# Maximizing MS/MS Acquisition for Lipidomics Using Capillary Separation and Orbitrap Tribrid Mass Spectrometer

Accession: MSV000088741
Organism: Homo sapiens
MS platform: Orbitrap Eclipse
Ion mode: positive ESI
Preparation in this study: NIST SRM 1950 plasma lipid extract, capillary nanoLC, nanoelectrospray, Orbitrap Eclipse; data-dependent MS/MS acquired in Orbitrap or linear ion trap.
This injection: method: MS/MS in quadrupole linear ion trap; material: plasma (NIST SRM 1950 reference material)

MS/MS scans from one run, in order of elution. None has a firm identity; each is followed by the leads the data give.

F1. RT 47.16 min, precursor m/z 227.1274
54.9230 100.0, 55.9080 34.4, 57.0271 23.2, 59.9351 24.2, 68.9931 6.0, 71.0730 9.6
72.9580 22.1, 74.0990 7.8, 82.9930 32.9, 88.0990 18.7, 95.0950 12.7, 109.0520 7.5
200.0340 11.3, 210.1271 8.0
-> Best ion formula, uncertain: C12H19O4+. A better scan would help confirm this. Some main peaks are unassigned, so the spectrum may be mixed.

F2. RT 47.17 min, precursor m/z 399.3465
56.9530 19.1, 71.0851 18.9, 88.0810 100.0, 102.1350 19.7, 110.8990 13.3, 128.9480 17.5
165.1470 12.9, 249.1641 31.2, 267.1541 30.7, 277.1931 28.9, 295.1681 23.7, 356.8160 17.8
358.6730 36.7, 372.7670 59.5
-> Best ion formula, uncertain: C24H47O4+. Some main peaks are unassigned, so the spectrum may be mixed.

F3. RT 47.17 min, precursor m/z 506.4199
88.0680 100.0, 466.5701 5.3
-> Best ion formula, uncertain: C31H56NO4+. A better scan would help confirm this. Some main peaks are unassigned, so the spectrum may be mixed.

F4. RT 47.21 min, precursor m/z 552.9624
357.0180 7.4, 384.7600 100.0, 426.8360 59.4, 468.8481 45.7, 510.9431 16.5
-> Reads as inorganic or metal-containing ion. Estimated probability 0.80.

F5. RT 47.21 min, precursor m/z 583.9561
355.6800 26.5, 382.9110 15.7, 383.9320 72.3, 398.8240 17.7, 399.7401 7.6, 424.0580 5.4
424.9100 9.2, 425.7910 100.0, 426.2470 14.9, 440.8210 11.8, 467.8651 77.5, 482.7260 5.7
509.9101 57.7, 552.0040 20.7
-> Reads as inorganic or metal-containing ion. Estimated probability 0.65.

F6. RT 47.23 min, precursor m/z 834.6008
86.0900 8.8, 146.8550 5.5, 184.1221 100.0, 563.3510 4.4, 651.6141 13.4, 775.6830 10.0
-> Best ion formula, uncertain: C48H85NO8P+. Some main peaks are unassigned, so the spectrum may be mixed.

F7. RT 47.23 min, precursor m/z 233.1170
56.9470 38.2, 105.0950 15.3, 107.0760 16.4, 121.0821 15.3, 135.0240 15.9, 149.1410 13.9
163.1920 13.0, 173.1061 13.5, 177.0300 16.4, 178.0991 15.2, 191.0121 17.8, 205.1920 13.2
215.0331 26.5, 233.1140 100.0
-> No confident match or formula.

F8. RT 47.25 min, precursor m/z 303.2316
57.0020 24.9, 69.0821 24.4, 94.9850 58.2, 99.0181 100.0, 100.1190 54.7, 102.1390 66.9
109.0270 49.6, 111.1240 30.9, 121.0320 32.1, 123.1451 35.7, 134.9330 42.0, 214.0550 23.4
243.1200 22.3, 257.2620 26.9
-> Best ion formula, uncertain: C20H31O2+. Some main peaks are unassigned, so the spectrum may be mixed.

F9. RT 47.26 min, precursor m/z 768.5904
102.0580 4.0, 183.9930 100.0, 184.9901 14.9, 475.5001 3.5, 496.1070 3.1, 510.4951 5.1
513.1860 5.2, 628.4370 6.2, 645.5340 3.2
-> Best ion formula, uncertain: C44H83NO7P+.

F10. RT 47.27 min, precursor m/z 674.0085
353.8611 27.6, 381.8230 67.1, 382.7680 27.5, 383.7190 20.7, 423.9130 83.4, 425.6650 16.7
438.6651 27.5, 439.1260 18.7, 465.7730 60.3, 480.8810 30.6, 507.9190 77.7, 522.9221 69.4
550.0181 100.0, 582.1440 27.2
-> Reads as inorganic or metal-containing ion. Estimated probability 0.65.

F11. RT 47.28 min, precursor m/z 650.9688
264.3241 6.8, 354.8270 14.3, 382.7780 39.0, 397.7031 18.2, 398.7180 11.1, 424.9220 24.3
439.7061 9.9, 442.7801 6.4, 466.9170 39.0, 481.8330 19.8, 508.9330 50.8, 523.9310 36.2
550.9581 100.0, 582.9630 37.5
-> Reads as inorganic or metal-containing ion. Estimated probability 0.65.

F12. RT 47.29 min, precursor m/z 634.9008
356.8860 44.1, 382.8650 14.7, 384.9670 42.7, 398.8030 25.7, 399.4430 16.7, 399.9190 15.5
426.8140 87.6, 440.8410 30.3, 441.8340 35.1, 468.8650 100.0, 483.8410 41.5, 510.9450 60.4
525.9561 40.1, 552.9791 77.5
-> Reads as inorganic or metal-containing ion. Estimated probability 0.65.

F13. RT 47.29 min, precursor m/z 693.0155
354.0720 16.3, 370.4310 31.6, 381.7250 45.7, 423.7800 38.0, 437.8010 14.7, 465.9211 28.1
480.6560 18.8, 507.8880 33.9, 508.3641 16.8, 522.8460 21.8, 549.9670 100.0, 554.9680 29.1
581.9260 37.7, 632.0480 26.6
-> Reads as inorganic or metal-containing ion. Estimated probability 0.65.

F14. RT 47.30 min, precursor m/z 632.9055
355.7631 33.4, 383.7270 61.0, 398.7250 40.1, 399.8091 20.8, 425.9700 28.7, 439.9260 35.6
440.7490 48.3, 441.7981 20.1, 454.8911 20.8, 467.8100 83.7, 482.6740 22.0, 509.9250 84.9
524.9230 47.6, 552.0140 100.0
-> Reads as inorganic or metal-containing ion. Estimated probability 0.65.

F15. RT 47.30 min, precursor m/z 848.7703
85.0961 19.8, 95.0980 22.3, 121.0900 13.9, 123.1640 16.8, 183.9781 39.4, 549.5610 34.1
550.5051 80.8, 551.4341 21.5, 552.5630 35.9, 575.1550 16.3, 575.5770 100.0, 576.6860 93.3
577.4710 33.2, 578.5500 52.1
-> Best ion formula, uncertain: C53H102NO6+.

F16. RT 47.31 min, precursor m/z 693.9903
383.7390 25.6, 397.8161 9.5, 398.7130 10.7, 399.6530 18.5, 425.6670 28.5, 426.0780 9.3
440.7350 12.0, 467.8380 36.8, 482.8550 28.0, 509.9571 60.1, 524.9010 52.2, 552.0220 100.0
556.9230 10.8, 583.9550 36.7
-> Reads as inorganic or metal-containing ion. Estimated probability 0.65.

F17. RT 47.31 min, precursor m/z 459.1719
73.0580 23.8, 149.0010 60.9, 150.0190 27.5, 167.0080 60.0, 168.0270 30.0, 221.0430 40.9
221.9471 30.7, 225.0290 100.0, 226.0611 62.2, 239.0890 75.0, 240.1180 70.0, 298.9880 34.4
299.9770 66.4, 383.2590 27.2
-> No annotation.

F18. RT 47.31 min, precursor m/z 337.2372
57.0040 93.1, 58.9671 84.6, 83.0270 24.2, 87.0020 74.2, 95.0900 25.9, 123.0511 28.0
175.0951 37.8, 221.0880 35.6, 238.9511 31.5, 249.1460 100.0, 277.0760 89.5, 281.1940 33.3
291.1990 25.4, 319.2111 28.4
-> Best ion formula, uncertain: C20H33O4+. Some main peaks are unassigned, so the spectrum may be mixed.

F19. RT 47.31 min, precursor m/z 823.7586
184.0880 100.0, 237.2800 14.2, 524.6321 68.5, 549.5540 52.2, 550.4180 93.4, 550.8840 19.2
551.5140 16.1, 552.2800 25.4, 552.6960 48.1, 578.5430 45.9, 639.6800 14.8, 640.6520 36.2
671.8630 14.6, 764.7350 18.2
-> Best ion formula, uncertain: C51H100NO6+. What was isolated is the M+1 isotope of that ion.

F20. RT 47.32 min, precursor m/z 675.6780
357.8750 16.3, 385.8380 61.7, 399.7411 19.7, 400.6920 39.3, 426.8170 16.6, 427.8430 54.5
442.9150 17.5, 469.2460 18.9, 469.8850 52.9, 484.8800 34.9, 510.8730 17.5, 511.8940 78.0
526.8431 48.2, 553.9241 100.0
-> Reads as inorganic or metal-containing ion. Estimated probability 0.65.

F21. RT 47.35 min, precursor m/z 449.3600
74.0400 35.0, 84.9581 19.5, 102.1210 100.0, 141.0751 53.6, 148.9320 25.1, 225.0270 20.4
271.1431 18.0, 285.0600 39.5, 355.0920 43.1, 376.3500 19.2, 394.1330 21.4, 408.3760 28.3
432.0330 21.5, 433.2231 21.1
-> Ion formula C26H50NaO4+; adduct and structure open. Another ion of the same compound would help confirm this. Some main peaks are unassigned, so the spectrum may be mixed.

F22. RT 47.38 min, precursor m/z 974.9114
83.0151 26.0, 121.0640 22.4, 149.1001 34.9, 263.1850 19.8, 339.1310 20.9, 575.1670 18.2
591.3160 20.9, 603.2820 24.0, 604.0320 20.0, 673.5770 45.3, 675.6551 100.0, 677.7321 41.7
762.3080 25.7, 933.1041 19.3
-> Best ion formula, uncertain: C62H120NO6+. Some main peaks are unassigned, so the spectrum may be mixed.

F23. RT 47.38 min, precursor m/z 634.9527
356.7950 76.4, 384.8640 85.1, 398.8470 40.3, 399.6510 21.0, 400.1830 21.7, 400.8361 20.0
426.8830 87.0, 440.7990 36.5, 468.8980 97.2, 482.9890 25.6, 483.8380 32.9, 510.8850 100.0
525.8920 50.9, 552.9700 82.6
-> Reads as inorganic or metal-containing ion. Estimated probability 0.65.

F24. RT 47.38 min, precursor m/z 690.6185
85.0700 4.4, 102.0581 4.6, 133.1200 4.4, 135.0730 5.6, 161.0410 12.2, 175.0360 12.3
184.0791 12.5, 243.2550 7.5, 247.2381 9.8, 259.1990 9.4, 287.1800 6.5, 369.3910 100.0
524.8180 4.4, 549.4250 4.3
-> Best ion formula, uncertain: C47H80NO2+. Some main peaks are unassigned, so the spectrum may be mixed.

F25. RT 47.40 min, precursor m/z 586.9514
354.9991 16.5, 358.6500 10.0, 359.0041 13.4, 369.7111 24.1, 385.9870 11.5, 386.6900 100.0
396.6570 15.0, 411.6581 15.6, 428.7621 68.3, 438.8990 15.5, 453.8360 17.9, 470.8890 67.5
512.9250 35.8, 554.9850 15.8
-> Reads as inorganic or metal-containing ion. Estimated probability 0.65.

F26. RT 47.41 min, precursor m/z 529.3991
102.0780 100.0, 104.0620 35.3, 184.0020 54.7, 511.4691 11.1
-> Candidate ion formulas, none certain: C32H53N2O4+ 0.17.

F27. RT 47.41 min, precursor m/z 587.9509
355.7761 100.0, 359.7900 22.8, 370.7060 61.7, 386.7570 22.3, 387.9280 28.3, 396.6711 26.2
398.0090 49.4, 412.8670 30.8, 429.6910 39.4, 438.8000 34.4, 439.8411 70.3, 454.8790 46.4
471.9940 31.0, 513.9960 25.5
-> Reads as inorganic or metal-containing ion. Estimated probability 0.65.

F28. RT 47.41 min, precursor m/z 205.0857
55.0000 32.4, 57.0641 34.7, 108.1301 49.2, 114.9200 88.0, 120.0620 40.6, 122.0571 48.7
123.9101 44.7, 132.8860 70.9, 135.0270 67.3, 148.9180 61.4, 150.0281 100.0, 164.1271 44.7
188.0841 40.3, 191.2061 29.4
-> Unknown.

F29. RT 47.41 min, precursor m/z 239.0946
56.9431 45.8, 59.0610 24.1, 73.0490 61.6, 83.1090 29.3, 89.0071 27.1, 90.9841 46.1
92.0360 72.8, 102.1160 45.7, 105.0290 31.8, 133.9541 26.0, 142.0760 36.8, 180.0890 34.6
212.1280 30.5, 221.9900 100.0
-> Not annotated.
